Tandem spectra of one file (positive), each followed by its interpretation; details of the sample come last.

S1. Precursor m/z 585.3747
82.0892 15
123.1156 37 C9H15+
166.1591 20 C11H20N+
167.1599 15
169.0968 15 C8H13N2O2+
184.1699 78 C11H22NO+
185.1733 25
187.1107 17 C13H15O+
202.1081 47 C9H16NO4+
245.1514 41 C11H21N2O4+
284.1854 60 C15H26NO4+
285.1863 51 C19H25O2+
286.1793 23 C18H24NO2+
330.9045 14
385.2694 28 C20H37N2O5+
451.3059 18
485.2856 23 C24H41N2O8+
585.3740 100 C30H53N2O9+ (precursor)
Annotation: Tentative composition C30H53N2O9+. A better scan would help confirm this. Eluted at 157 s.

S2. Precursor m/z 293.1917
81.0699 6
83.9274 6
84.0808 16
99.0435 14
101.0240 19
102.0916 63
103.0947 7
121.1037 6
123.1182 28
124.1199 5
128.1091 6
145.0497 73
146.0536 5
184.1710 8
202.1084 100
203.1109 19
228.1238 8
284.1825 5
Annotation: Fragments with one fitting formula: 123.1182 C9H15+, 84.0808 C5H10N+. No confident formula. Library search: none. Eluted at 166 s.

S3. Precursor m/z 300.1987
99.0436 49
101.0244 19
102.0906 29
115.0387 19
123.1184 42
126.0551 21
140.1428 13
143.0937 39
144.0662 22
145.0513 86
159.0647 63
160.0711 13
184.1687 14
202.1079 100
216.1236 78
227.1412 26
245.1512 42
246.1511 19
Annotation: Fragments with one fitting formula: 140.1428 C9H18N+, 123.1184 C9H15+. No confident formula. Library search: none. Eluted at 177 s.

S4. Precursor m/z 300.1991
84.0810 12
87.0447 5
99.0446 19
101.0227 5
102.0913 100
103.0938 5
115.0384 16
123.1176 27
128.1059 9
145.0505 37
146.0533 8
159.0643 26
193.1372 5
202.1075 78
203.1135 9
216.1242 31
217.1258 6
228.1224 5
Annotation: Likely magnesium adduct ion: MgC12H31NO4Na+. Eluted at 185 s.

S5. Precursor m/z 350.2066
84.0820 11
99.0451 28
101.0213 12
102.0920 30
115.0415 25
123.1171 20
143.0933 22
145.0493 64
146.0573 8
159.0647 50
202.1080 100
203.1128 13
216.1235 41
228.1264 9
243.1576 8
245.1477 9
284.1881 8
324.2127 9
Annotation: Fragments with one fitting formula: 84.0820 C5H10N+. Formula candidates: C18H28N3O4+ (90% of fragment height). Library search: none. Eluted at 198 s.

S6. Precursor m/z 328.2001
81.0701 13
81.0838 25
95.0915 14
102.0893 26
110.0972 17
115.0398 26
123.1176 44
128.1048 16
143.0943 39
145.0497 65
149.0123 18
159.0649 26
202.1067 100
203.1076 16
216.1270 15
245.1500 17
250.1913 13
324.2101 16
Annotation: Fragments with one fitting formula: 123.1176 C9H15+, 110.0972 C7H12N+. No confident formula. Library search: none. Eluted at 199 s.

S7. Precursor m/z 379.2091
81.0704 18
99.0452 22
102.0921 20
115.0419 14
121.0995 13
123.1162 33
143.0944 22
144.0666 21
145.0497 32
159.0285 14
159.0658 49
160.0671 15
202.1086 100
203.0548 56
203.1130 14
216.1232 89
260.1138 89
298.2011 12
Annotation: Fragments with one fitting formula: 81.0704 C6H9+. No confident formula. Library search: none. Eluted at 204 s.

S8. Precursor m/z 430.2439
81.0723 2
87.0446 3
99.0438 7 C5H7O2+
102.0913 10 C5H12NO+
115.0388 16 C5H7O3+
123.1171 12 C9H15+
159.0664 37 C7H11O4+
160.0701 4
176.0923 4 C7H14NO4+
216.1239 100 C10H18NO4+
217.1264 10
242.1401 6 C12H20NO4+
298.2028 2
430.2450 10 C21H36NO8+ (precursor)
Annotation: [M+H]+ of C21H35NO8, probably COC(=O)CCC(=O)OCCN1C(C)(C)CC(OC(=O)CCC(=O)OC)CC1(C)C. Likely class: Carboxylic acids and derivatives. Eluted at 212 s.
Structure candidates for C21H35NO8 [M+H]+, most likely first: 0.78 COC(=O)CCC(=O)OCCN1C(C)(C)CC(OC(=O)CCC(=O)OC)CC1(C)C; 0.22 something else

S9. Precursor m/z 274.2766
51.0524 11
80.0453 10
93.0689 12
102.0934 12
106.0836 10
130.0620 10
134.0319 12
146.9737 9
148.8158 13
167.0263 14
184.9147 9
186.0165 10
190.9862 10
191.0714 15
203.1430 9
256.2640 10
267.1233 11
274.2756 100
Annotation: Tentative composition C16H36NO2+. A better scan would help confirm this. Eluted at 318 s.

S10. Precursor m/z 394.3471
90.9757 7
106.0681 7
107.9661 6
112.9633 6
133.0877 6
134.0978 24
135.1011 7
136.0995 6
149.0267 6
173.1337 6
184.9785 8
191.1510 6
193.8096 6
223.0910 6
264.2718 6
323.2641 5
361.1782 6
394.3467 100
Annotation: Tentative composition C28H44N+. A better scan would help confirm this. Eluted at 607 s.

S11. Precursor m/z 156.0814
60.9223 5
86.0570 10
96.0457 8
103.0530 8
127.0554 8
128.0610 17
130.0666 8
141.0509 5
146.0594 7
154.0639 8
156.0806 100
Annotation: Ion C11H10N+, likely [M+H]+ of C11H9N; structure open. Eluted at 655 s.

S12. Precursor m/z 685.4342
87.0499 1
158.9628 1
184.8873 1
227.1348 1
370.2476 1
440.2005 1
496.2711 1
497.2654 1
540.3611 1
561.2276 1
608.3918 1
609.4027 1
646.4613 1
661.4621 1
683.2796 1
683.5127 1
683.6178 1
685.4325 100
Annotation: Composition C42H63NaO4P+; not identified further. Another ion of the same compound would help confirm this. Eluted at 690 s.

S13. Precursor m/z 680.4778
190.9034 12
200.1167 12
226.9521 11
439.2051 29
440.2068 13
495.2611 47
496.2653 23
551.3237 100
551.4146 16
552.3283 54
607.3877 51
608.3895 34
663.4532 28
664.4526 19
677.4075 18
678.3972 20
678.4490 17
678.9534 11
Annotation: Tentative composition C42H67NO4P+. A better scan would help confirm this. Eluted at 691 s.

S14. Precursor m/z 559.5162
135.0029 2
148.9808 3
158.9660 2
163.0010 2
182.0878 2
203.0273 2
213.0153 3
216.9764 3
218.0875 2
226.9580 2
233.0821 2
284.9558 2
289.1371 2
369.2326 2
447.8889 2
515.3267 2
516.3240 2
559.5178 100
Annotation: Tentative composition C34H68N2NaO2+. Another ion of the same compound would help confirm this. Eluted at 770 s.

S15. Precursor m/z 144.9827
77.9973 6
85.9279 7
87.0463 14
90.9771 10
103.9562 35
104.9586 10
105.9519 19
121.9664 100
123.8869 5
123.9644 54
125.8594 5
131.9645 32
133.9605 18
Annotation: Likely inorganic or metal-containing ion. Eluted at 789 s.

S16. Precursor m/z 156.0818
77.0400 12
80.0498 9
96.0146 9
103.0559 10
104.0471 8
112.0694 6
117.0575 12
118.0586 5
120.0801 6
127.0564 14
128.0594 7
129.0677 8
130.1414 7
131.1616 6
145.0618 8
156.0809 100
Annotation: Tentative composition C11H10N+. Eluted at 821 s.

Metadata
Mass spectrometer: maXis
Method: RPLC positive mode, maXis impact HD
Run type: blank
Project: human breast milk metabolomics (positive mode)
Keywords: breast milk, prenatal, drugs
MassIVE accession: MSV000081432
